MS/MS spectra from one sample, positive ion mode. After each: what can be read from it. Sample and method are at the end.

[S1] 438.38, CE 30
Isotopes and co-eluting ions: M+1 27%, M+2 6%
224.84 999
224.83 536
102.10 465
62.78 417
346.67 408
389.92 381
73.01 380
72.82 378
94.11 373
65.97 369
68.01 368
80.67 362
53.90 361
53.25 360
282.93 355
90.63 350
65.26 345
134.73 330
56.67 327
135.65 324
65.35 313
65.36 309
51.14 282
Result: The ion is C23H52NO6+. This scan alone may not settle the call. It comes off at 269 s.

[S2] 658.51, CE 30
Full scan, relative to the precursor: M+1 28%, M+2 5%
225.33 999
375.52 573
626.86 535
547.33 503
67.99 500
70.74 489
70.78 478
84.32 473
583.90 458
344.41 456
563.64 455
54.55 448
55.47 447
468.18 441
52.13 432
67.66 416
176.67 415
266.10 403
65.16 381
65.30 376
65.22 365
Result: The ion is C33H72NO11+. This scan alone may not settle the call. It comes off at 270 s.

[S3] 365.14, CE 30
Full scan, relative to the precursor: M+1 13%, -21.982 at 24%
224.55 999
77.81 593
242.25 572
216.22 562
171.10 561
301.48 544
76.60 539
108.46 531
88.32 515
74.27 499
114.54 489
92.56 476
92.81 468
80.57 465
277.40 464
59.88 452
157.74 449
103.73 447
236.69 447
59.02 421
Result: Tentative composition C20H22NaO5+. Another ion of the same compound would help confirm this. It comes off at 270 s.

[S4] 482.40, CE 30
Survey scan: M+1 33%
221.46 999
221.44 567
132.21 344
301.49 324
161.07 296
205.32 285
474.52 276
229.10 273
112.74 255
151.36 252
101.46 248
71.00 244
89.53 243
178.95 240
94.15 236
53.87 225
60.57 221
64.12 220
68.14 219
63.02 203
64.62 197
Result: The ion is C25H56NO7+. This scan alone may not settle the call. It comes off at 270 s.

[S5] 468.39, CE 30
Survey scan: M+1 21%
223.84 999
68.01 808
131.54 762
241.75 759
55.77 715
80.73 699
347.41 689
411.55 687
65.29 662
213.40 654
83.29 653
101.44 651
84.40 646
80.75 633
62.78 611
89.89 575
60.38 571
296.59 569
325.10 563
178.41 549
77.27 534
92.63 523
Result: Tentative composition C24H54NO7+. This scan alone may not settle the call. It comes off at 270 s.

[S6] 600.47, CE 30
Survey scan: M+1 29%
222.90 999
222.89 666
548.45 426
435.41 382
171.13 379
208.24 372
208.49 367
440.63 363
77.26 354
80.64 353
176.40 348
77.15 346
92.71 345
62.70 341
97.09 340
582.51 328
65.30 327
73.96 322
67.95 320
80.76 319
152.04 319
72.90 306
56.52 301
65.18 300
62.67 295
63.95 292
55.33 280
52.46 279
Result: The ion is C30H66NO10+. This scan alone may not settle the call. It comes off at 270 s.

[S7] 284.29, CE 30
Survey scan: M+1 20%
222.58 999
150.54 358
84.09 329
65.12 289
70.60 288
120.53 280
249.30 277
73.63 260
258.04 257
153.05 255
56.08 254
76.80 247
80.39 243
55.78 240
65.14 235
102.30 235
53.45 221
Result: Tentative composition C18H38NO+. Another ion of the same compound would help confirm this. It comes off at 271 s.

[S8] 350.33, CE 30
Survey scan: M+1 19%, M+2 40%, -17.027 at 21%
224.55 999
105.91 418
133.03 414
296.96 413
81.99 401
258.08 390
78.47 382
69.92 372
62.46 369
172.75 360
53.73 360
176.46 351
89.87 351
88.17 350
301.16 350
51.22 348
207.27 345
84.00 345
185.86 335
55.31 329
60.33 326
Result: Tentative composition C19H44NO4+. This scan alone may not settle the call. It comes off at 271 s.

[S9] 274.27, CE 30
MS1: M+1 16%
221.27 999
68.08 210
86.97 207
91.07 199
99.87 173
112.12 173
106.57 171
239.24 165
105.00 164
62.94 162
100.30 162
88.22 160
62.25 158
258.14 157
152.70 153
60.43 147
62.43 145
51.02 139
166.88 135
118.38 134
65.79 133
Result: The ion is C16H36NO2+. This scan alone may not settle the call. It comes off at 271 s.

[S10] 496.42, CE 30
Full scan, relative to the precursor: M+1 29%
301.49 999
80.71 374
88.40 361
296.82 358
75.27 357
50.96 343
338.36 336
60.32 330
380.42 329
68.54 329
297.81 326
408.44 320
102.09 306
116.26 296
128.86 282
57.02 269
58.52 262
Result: Tentative composition C26H58NO7+. This scan alone may not settle the call. It comes off at 271 s.

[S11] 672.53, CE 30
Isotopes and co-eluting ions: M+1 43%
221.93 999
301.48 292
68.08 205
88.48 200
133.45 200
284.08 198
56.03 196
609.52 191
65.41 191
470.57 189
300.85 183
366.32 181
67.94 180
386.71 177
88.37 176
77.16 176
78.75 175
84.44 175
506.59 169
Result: The ion is C34H74NO11+. This scan alone may not settle the call. It comes off at 271 s.

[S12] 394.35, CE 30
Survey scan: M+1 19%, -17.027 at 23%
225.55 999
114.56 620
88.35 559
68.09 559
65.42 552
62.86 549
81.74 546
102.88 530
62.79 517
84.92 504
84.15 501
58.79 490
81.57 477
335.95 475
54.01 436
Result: The ion is C21H48NO5+. This scan alone may not settle the call. It comes off at 272 s.

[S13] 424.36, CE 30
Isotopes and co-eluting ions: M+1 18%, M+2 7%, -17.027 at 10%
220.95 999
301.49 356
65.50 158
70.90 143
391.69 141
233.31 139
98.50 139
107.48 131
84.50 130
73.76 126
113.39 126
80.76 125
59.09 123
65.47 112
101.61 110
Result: The ion is C22H50NO6+. This scan alone may not settle the call. It comes off at 272 s.

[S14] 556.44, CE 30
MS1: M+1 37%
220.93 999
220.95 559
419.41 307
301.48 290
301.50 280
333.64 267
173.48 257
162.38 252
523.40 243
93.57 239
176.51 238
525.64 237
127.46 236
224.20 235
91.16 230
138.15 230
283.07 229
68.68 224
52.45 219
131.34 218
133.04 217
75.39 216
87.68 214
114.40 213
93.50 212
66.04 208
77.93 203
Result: Tentative composition C28H62NO9+. This scan alone may not settle the call. It comes off at 272 s.

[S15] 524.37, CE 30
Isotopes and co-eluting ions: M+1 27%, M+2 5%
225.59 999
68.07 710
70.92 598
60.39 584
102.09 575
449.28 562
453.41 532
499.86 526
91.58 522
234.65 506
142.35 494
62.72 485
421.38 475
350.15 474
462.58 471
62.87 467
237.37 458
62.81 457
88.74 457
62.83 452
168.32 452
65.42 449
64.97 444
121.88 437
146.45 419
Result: The ion is C26H55NO7P+. This scan alone may not settle the call. It comes off at 272 s.

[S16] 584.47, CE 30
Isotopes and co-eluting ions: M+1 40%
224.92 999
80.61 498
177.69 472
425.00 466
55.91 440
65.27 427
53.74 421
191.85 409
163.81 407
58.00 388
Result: Tentative composition C30H66NO9+. This scan alone may not settle the call. It comes off at 273 s.

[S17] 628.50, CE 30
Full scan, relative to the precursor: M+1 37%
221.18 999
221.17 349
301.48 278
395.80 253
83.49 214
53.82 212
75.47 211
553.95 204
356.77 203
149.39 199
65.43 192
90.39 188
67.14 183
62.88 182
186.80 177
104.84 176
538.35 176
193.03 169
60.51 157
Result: Likely siloxane background ion. This scan alone may not settle the call. It comes off at 273 s.

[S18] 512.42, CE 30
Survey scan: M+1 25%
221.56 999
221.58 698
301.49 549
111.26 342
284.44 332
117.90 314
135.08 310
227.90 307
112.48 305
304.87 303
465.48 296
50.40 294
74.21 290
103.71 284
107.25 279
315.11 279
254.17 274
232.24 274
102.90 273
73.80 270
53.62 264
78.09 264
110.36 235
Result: The ion is C26H58NO8+. This scan alone may not settle the call. It comes off at 273 s.

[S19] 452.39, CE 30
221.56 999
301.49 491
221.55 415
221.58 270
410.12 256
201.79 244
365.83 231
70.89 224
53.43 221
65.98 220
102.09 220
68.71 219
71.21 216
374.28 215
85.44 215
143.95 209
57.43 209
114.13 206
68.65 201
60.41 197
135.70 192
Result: The ion is C24H54NO6+. This scan alone may not settle the call. The spectrum may be mixed. It comes off at 273 s.

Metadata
Mass spectrometer: Thermo Q Exactive HF-X Orbitrap
Preparation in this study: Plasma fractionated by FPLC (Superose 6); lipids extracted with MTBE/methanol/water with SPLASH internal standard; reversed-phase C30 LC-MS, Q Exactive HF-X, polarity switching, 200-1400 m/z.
This injection: run type: pooled QC; method: reversed phase C30, polarity switching; material: Blood (plasma); sec fraction: QC Pool; chromatography: Reversed phase; Thermo Accucore C30 (150 x 2.1 mm, 2.6 µm)
Title: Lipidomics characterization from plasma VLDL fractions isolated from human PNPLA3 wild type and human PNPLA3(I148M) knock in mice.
